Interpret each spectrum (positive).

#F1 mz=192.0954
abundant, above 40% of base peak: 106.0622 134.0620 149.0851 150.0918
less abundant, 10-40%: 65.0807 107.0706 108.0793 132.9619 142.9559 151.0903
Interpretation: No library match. Formula: undetermined. It comes off at 6.5 min.

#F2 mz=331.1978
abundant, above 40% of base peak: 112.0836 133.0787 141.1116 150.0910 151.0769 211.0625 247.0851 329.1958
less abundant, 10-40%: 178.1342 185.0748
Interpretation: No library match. Formula: undetermined. It comes off at 4.0 min.

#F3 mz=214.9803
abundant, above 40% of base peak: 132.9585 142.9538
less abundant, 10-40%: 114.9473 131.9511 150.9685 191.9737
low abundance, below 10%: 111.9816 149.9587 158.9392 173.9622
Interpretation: Reads as inorganic or metal-containing ion. (p = 0.80). It comes off at 10.9 min.

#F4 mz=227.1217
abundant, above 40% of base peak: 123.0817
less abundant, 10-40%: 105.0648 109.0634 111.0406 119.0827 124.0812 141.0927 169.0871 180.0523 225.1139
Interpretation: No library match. Formula: undetermined. It comes off at 4.0 min.

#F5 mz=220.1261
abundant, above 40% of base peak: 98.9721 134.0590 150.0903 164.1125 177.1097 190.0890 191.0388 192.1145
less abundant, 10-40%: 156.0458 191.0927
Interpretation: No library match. Formula: undetermined. It comes off at 4.9 min.

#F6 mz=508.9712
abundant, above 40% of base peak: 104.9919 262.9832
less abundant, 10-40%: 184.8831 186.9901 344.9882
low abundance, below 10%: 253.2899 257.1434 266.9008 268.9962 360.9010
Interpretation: Reads as inorganic or metal-containing ion. This scan alone may not settle the call. (p = 0.58). It comes off at 10.7 min.

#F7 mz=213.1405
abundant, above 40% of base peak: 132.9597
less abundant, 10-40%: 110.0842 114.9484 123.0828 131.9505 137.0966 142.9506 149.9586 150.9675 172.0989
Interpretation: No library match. Formula: undetermined. It comes off at 4.7 min.

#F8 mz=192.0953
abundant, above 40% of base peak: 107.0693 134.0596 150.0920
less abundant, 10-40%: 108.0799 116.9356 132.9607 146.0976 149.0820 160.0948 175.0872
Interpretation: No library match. Formula: undetermined. Low-mass fragments fit 107.0693 C4H11O3+. It comes off at 6.5 min.

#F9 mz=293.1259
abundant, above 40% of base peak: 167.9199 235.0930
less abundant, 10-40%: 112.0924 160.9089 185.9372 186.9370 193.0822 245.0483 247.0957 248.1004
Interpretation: Tentative composition C18H17N2O2+. This scan alone may not settle the call. Much of the strong signal is not assigned to this ion. It comes off at 4.2 min.

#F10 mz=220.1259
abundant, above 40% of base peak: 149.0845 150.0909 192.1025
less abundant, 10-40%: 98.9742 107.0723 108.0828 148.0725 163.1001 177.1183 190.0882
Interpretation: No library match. Formula: undetermined. It comes off at 4.9 min.

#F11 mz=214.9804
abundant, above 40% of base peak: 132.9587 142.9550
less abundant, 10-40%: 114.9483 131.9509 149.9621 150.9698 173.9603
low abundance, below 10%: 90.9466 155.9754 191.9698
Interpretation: Reads as inorganic or metal-containing ion. (p = 0.80). It comes off at 10.9 min.

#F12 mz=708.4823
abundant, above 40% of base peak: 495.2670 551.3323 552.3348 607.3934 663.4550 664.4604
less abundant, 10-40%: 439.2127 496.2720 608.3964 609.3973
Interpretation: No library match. Ranked ion formulas (unconfirmed): C43H66NO7+ (score 0.11, explains 79%). It comes off at 9.8 min.

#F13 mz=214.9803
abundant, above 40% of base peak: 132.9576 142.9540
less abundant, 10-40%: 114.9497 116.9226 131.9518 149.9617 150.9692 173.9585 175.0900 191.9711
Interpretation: Reads as inorganic or metal-containing ion. This scan alone may not settle the call. (p = 0.75). It comes off at 5.5 min.

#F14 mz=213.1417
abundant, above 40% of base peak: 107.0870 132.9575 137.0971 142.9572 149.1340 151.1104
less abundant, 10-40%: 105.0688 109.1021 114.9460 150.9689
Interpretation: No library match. Formula: undetermined. Low-mass fragments fit 149.1340 C11H17+, 109.1021 C8H13+, 107.0870 C8H11+. It comes off at 4.7 min.

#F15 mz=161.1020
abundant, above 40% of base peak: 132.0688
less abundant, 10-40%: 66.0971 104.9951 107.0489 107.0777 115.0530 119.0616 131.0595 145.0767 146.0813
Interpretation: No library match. Formula: undetermined. It comes off at 5.1 min.

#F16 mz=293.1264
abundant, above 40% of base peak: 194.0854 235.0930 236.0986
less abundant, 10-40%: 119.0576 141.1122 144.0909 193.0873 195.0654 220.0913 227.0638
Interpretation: Tentative composition C18H17N2O2+. This scan alone may not settle the call. Much of the strong signal is not assigned to this ion. It comes off at 4.2 min.

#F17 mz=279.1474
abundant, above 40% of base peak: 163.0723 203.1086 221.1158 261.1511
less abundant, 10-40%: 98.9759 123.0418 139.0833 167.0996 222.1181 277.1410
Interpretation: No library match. Formula: undetermined. It comes off at 4.7 min.

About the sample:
Instrument: impact
Sample metadata: method: injection 10 uL; extract: aerosol headspace collection; material: sea spray aerosol
Data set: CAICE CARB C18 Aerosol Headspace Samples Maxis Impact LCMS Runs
